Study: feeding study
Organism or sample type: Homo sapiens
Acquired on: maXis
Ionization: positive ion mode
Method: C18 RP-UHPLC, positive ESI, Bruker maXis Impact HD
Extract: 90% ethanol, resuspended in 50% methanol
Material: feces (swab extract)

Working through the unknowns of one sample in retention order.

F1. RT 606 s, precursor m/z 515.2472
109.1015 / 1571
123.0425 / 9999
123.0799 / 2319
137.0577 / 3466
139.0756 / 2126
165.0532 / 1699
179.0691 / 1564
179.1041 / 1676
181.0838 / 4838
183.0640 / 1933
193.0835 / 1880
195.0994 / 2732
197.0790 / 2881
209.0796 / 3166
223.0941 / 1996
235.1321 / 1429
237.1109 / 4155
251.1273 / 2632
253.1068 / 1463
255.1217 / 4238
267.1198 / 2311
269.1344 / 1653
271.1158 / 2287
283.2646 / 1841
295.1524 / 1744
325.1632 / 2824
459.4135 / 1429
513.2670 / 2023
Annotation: Ion formula probably C21H35N6O9+. This spectrum alone may not be enough to confirm it.
Peaks: m/z 139.0756 C8H11O2+ | m/z 123.0799 C8H11O+ | m/z 109.1015 C8H13+

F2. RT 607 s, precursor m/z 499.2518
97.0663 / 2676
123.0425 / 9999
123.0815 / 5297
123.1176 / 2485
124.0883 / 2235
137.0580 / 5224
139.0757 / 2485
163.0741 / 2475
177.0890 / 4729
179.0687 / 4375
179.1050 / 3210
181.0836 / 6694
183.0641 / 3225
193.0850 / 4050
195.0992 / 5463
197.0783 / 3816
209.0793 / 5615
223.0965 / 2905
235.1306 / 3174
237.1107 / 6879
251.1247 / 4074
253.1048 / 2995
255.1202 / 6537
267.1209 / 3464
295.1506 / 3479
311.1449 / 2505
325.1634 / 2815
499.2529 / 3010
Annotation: Candidate ion formulas, none certain: C23H40NaO10+ (100% of fragment height). Small ions: 123.1176 C9H15+.

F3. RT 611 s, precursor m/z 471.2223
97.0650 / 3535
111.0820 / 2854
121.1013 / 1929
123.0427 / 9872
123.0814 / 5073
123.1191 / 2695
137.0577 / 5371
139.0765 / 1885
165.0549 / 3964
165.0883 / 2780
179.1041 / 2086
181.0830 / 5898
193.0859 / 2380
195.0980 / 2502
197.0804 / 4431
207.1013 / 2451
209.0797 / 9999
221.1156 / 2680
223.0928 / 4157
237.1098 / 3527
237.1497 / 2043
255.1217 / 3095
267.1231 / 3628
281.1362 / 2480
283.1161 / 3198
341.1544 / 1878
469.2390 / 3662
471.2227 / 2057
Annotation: Ion formula probably C21H36NaO10+. This scan alone may not settle the call.
Peaks: m/z 471.2227 C21H36NaO10+ (precursor) | m/z 237.1497 C14H21O3+ | m/z 237.1098 C11H18NaO4+ | m/z 223.0928 C10H16NaO4+ | m/z 195.0980 C9H16NaO3+ | m/z 181.0830 C8H14NaO3+ | m/z 179.1041 C9H16NaO2+ | m/z 165.0883 C8H14NaO2+ | m/z 165.0549 C9H9O3+ | m/z 139.0765 C8H11O2+ | m/z 137.0577 C6H10NaO2+ | m/z 123.0814 C8H11O+ | m/z 121.1013 C9H13+ | m/z 111.0820 C7H11O+ | m/z 97.0650 C6H9O+

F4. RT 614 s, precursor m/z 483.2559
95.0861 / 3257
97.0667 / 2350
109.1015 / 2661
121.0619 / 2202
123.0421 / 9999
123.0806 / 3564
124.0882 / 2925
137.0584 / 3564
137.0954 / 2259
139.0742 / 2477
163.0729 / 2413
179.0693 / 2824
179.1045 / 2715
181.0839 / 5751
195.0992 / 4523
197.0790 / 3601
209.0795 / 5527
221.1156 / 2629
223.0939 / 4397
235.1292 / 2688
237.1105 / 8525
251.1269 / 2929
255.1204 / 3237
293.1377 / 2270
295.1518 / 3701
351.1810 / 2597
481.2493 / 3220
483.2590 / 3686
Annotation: Small ions: 97.0667 C6H9O+, 95.0861 C7H11+.

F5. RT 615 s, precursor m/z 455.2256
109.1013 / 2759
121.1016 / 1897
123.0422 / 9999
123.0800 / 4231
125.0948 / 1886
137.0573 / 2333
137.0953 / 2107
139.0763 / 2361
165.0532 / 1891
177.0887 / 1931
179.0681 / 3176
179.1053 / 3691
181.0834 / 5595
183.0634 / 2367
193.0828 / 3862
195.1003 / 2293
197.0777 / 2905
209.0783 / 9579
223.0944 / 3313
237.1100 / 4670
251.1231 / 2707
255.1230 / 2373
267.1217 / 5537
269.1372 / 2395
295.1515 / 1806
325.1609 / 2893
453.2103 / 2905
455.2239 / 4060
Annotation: C21H36NaO9+; most likely C21H36O9 as [M+Na]+. No structure assigned.
Peaks: m/z 455.2239 C21H36NaO9+ (precursor) | m/z 325.1609 C15H26NaO6+ (loss of C6H10O3) | m/z 295.1515 C14H24NaO5+ (loss of C7H12O4) | m/z 237.1100 C11H18NaO4+ | m/z 223.0944 C10H16NaO4+ | m/z 209.0783 C9H14NaO4+ | m/z 197.0777 C8H14NaO4+ | m/z 193.0828 C9H14NaO3+ | m/z 183.0634 C7H12NaO4+ | m/z 181.0834 C8H14NaO3+ | m/z 179.0681 C8H12NaO3+ | m/z 177.0887 C9H14NaO2+ | m/z 165.0532 C7H10NaO3+ | m/z 139.0763 C8H11O2+ | m/z 137.0573 C6H10NaO2+ | m/z 123.0422 C5H8NaO2+ | m/z 121.1016 C9H13+ | m/z 109.1013 C8H13+

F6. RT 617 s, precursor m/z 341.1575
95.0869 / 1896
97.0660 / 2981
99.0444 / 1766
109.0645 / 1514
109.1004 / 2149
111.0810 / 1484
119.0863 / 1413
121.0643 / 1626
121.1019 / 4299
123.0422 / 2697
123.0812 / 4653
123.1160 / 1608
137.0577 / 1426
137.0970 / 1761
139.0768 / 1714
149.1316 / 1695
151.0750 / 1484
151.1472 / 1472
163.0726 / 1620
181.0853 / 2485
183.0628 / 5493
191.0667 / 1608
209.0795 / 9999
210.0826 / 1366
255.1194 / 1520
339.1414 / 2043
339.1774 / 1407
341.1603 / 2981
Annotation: Ion formula probably C17H25O7+. This scan alone may not settle the call.
Peaks: m/z 341.1603 C17H25O7+ (precursor) | m/z 209.0795 C11H13O4+ (loss of C6H12O3) | m/z 181.0853 C10H13O3+ (loss of C7H12O4) | m/z 151.1472 C11H19+ (loss of C6H6O7) | m/z 151.0750 C9H11O2+ (loss of C8H14O5) | m/z 149.1316 C11H17+ (loss of C6H8O7) | m/z 139.0768 C8H11O2+ | m/z 137.0970 C9H13O+ | m/z 123.1160 C9H15+ | m/z 123.0812 C8H11O+ | m/z 121.1019 C9H13+ | m/z 121.0643 C8H9O+ | m/z 119.0863 C9H11+ | m/z 111.0810 C7H11O+ | m/z 109.1004 C8H13+ | m/z 109.0645 C7H9O+ | m/z 99.0444 C5H7O2+ | m/z 97.0660 C6H9O+ | m/z 95.0869 C7H11+

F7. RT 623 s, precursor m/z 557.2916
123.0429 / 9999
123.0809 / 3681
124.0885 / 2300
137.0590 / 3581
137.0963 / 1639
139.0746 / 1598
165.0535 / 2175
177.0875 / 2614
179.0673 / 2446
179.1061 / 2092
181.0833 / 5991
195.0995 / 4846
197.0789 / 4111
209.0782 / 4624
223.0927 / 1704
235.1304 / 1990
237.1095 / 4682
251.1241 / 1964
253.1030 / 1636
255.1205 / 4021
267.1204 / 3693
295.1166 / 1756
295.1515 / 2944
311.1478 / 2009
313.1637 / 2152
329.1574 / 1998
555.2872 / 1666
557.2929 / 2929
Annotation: Candidate ion formulas, none certain: C26H46NaO11+ (100% of fragment height).

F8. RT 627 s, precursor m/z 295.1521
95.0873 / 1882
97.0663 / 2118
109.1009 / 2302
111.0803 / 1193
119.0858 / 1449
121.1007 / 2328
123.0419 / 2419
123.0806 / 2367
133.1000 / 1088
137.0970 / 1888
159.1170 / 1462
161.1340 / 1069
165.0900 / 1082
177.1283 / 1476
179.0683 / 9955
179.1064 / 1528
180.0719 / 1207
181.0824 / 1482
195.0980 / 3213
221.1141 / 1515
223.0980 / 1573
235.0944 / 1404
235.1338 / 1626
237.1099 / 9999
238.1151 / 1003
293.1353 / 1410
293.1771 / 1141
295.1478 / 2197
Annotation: Ion formula probably C14H24NaO5+. This scan alone may not settle the call.
Peaks: m/z 237.1099 C11H18NaO4+ (loss of C3H6O) | m/z 235.1338 C14H19O3+ (loss of H5NaO2) | m/z 235.0944 C11H16NaO4+ (loss of C3H8O) | m/z 221.1141 C11H18NaO3+ (loss of C3H6O2) | m/z 195.0980 C9H16NaO3+ (loss of C5H8O2) | m/z 181.0824 C8H14NaO3+ (loss of C6H10O2) | m/z 179.0683 C8H12NaO3+ (loss of C6H12O2) | m/z 177.1283 C12H17O+ (loss of C2H7NaO4) | m/z 161.1340 C12H17+ (loss of C2H7NaO5) | m/z 159.1170 C12H15+ (loss of C2H9NaO5) | m/z 137.0970 C9H13O+ (loss of C5H11NaO4) | m/z 123.0806 C8H11O+ (loss of C6H13NaO4) | m/z 123.0419 C5H8NaO2+ (loss of C9H16O3) | m/z 119.0858 C9H11+ (loss of C5H13NaO5) | m/z 111.0803 C7H11O+ (loss of C7H13NaO4) | m/z 109.1009 C8H13+ (loss of C6H11NaO5) | m/z 97.0663 C6H9O+ (loss of C8H15NaO4) | m/z 95.0873 C7H11+

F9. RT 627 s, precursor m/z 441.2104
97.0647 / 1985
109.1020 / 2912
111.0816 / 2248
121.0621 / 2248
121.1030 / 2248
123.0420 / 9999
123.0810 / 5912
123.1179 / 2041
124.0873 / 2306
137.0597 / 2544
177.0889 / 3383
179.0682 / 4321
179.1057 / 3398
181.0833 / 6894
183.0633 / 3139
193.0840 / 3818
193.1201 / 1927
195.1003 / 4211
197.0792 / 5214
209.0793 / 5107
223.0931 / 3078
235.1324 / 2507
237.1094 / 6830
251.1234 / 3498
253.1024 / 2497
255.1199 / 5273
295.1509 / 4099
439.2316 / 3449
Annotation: C20H34NaO9+; most likely C20H34O9 as [M+Na]+. No structure assigned. This scan alone may not settle the call.
Peaks: m/z 295.1509 C14H24NaO5+ (loss of C6H10O4) | m/z 255.1199 C11H20NaO5+ (loss of C9H14O4) | m/z 251.1234 C12H20NaO4+ (loss of C8H14O5) | m/z 237.1094 C11H18NaO4+ | m/z 223.0931 C10H16NaO4+ | m/z 197.0792 C8H14NaO4+ | m/z 193.1201 C10H18NaO2+ | m/z 193.0840 C9H14NaO3+ | m/z 183.0633 C7H12NaO4+ | m/z 181.0833 C8H14NaO3+ | m/z 179.0682 C8H12NaO3+ | m/z 177.0889 C9H14NaO2+ | m/z 137.0597 C8H9O2+ | m/z 123.1179 C9H15+ | m/z 123.0810 C8H11O+ | m/z 123.0420 C5H8NaO2+ | m/z 121.1030 C9H13+ | m/z 121.0621 C6H10NaO+ | m/z 111.0816 C7H11O+ | m/z 109.1020 C8H13+ | m/z 97.0647 C6H9O+

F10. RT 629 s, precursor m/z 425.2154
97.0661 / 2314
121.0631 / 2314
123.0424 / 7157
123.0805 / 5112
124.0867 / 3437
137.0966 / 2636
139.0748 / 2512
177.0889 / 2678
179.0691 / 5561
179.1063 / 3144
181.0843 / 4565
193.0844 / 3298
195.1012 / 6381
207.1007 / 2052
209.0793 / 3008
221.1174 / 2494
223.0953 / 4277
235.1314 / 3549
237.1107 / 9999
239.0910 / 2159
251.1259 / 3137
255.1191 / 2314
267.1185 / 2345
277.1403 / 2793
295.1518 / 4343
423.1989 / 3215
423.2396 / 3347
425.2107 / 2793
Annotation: C20H34NaO8+; most likely C20H34O8 as [M+Na]+. No structure assigned.
Peaks: m/z 277.1403 C14H22NaO4+ (loss of C6H12O4) | m/z 267.1185 C12H20NaO5+ (loss of C8H14O3) | m/z 255.1191 C11H20NaO5+ (loss of C9H14O3) | m/z 181.0843 C8H14NaO3+ | m/z 177.0889 C9H14NaO2+ | m/z 137.0966 C9H13O+ | m/z 123.0805 C8H11O+ | m/z 123.0424 C5H8NaO2+ | m/z 121.0631 C6H10NaO+ | m/z 97.0661 C6H9O+

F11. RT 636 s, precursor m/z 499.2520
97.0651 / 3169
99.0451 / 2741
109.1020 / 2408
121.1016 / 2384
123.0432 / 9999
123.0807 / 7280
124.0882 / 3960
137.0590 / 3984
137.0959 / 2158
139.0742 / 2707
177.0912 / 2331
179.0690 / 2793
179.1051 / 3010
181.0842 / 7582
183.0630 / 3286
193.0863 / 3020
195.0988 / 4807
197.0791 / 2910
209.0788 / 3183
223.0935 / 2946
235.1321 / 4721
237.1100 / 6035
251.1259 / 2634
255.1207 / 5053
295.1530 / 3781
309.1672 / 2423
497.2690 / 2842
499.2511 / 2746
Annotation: Ion formula probably C23H40NaO10+.
Peaks: m/z 499.2511 C23H40NaO10+ (precursor) | m/z 237.1100 C11H18NaO4+ | m/z 223.0935 C10H16NaO4+ | m/z 209.0788 C9H14NaO4+ | m/z 197.0791 C8H14NaO4+ | m/z 195.0988 C9H16NaO3+ | m/z 193.0863 C11H13O3+ | m/z 183.0630 C7H12NaO4+ | m/z 181.0842 C8H14NaO3+ | m/z 179.1051 C9H16NaO2+ | m/z 177.0912 C11H13O2+ | m/z 137.0959 C9H13O+ | m/z 123.0807 C8H11O+ | m/z 121.1016 C9H13+ | m/z 109.1020 C8H13+ | m/z 99.0451 C5H7O2+ | m/z 97.0651 C6H9O+

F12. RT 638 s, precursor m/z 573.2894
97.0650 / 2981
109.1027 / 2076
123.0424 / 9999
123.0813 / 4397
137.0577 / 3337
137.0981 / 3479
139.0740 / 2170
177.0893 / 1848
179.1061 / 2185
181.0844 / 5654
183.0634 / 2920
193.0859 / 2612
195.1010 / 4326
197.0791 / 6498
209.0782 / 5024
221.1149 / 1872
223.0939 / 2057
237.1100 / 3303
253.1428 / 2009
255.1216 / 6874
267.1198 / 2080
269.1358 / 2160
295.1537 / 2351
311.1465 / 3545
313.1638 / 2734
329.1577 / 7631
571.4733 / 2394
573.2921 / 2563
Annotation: Candidate ion formulas, none certain: C26H46NaO12+ (96% of fragment height). Small ions: 137.0981 C9H13O+, 109.1027 C8H13+.

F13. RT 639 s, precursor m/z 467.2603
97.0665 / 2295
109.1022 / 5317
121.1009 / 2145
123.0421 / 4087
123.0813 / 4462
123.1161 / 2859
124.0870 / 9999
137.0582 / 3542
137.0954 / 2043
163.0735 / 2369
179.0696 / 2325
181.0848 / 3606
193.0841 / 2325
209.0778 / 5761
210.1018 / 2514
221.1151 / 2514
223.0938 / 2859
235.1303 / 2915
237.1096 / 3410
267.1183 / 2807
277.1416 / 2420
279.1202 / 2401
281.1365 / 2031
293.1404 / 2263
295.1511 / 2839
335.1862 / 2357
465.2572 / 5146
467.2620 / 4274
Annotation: Candidate ion formulas, none certain: C23H40NaO8+ (94% of fragment height). Small ions: 109.1022 C8H13+, 97.0665 C6H9O+.

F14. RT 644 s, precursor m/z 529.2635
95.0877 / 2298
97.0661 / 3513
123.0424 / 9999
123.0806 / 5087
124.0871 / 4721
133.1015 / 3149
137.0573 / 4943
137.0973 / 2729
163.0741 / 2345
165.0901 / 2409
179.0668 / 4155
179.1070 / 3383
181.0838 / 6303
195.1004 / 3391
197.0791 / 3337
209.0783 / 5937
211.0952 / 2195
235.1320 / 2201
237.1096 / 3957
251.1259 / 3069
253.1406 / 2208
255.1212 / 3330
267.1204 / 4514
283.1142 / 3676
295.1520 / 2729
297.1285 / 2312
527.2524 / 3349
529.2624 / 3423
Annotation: Unassigned.

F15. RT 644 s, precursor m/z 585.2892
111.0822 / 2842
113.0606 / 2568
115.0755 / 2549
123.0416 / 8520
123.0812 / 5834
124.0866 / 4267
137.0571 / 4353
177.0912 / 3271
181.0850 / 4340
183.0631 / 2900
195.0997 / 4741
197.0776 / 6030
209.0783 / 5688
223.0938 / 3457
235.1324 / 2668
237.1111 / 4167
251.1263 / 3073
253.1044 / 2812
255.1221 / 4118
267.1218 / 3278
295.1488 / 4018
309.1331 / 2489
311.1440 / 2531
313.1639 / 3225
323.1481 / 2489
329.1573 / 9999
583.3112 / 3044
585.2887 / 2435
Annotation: Candidate ion formulas, none certain: C27H46NaO12+ (96% of fragment height). Small ions: 111.0822 C7H11O+.

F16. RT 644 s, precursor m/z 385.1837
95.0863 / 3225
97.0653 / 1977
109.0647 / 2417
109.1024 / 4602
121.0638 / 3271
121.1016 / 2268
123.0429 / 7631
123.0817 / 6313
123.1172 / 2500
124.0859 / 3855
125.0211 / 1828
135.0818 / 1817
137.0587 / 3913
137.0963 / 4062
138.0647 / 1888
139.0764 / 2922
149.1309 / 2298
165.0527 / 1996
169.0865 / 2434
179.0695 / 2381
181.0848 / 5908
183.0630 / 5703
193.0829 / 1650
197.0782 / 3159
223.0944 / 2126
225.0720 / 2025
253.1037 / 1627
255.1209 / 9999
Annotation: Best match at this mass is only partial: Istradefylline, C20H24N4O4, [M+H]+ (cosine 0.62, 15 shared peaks). Candidate ion formulas, none certain: C17H30NaO8+ (100% of fragment height). Small ions: 109.1024 C8H13+, 95.0863 C7H11+.

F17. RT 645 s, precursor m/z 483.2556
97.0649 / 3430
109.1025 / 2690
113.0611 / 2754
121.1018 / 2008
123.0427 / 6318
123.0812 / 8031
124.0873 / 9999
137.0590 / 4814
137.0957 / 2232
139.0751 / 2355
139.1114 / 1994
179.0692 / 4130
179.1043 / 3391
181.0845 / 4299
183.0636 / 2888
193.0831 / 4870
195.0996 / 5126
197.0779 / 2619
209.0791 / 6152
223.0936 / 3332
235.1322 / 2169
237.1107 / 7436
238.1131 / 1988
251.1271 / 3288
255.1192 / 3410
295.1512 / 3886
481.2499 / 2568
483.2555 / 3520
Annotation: Candidate ion formulas, none certain: C23H40NaO9+ (100% of fragment height). Small ions: 121.1018 C9H13+, 109.1025 C8H13+.

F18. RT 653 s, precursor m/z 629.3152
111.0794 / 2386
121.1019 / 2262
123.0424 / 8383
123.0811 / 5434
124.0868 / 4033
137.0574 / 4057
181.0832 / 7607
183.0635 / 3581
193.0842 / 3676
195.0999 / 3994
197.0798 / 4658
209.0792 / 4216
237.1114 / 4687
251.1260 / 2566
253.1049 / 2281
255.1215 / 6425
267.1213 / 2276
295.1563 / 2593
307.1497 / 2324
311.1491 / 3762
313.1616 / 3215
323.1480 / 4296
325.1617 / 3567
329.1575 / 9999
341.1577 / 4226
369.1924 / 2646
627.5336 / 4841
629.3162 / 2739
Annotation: Candidate ion formulas, none certain: C29H50NaO13+ (95% of fragment height). Small ions: 121.1019 C9H13+.

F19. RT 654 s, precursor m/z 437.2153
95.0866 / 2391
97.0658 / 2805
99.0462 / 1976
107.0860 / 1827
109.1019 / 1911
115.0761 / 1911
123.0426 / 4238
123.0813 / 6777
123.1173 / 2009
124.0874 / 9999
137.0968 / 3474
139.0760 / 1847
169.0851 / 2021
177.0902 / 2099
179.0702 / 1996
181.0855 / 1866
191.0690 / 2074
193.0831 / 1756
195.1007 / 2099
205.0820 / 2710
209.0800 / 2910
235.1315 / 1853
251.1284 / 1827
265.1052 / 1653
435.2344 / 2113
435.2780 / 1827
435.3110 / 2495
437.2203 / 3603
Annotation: Candidate ion formulas, none certain: C21H34NaO8+ (87% of fragment height). Small ions: 109.1019 C8H13+, 107.0860 C8H11+, 95.0866 C7H11+.
